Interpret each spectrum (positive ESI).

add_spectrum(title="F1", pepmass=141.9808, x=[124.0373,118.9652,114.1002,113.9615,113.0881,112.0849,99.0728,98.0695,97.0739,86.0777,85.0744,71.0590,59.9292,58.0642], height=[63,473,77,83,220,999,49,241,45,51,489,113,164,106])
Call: No formula scored well. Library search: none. Elutes at 7.9 min.

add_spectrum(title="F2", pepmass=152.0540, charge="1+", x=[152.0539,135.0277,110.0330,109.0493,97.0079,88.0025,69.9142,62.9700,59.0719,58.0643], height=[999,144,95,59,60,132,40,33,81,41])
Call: Losses from the precursor: NH3 to 135.0277. No formula scored well. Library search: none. Elutes at 8.0 min.

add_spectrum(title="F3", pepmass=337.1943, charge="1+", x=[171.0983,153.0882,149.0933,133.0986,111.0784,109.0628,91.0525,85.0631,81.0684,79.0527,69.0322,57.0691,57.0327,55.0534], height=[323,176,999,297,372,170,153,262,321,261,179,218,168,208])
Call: By mass alone: 57.0691 C4H9+, 57.0327 C3H5O+, 55.0534 C4H7+. No formula scored well. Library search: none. Elutes at 8.1 min.

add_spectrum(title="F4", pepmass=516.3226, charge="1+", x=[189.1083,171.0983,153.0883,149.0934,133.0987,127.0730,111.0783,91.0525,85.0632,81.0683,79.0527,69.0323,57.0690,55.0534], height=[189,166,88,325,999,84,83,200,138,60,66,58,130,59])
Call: By mass alone: 57.0690 C4H9+, 55.0534 C4H7+. No formula scored well. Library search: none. Elutes at 8.1 min.

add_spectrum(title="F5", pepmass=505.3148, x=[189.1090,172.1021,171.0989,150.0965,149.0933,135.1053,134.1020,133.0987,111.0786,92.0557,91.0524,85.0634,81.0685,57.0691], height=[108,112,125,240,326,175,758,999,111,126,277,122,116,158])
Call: By mass alone: 57.0691 C4H9+. No formula scored well. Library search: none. Elutes at 8.1 min.

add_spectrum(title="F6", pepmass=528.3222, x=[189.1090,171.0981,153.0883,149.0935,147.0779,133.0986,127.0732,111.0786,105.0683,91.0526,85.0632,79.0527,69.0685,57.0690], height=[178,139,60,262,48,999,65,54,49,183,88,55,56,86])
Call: By mass alone: 69.0685 C5H9+, 57.0690 C4H9+. No formula scored well. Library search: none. Elutes at 8.2 min.

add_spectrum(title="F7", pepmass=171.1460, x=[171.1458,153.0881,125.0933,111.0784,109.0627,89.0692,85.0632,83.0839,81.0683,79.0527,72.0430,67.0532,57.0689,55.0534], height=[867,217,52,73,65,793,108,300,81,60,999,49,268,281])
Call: By mass alone: 72.0430 C3H6NO+. No formula scored well. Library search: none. Elutes at 8.2 min.

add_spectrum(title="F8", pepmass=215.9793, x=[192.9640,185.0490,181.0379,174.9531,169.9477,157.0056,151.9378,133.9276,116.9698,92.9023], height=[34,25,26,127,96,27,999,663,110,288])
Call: Likely inorganic or metal-containing ion. (p = 0.80). Elutes at 8.2 min.

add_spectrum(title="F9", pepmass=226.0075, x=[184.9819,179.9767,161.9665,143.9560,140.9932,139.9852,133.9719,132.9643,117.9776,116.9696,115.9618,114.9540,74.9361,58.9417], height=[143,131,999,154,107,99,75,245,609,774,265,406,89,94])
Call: Likely inorganic or metal-containing ion. (p = 0.80). Elutes at 8.2 min.

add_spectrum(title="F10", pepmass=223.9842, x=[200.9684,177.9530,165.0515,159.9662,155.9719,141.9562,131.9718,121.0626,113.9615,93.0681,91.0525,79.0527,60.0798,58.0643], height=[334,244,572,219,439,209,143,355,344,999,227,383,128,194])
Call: Losses from the precursor: CH2O2 + H2O to 159.9662. No formula scored well. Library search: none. Elutes at 8.3 min.

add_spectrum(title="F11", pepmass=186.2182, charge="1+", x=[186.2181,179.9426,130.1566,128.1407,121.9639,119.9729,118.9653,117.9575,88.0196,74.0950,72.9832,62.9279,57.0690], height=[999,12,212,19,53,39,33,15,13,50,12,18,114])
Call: By mass alone: 74.0950 C4H12N+. No formula scored well. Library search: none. Elutes at 8.4 min.

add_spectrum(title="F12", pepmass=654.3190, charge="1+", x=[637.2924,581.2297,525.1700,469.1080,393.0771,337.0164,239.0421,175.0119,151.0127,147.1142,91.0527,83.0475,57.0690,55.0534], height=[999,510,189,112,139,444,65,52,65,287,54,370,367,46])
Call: By mass alone: 57.0690 C4H9+. No formula scored well. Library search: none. Elutes at 8.5 min.

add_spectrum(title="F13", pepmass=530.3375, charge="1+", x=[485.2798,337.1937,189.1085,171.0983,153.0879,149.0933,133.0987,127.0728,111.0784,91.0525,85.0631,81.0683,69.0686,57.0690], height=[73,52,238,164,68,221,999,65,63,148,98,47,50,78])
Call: By mass alone: 69.0686 C5H9+, 57.0690 C4H9+. No formula scored well. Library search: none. Elutes at 8.6 min.

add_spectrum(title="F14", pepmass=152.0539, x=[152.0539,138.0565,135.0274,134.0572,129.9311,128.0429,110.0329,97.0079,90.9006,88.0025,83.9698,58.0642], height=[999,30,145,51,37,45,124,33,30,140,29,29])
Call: Tentative composition C4H10NO5+. Elutes at 8.6 min.

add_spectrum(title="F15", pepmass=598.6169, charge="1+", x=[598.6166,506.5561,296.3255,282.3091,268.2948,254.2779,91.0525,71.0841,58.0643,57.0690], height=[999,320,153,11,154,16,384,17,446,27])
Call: By mass alone: 58.0643 C3H8N+, 57.0690 C4H9+. No formula scored well. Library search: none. Elutes at 8.6 min.

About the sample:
Organism or sample type: Mus musculus
MS platform: Q Exactive
Material: feces
Strain: C57BL/6J
Method: Q Exactive
Study: Hyperglycemic Gut Antibiotic Resilience
Repository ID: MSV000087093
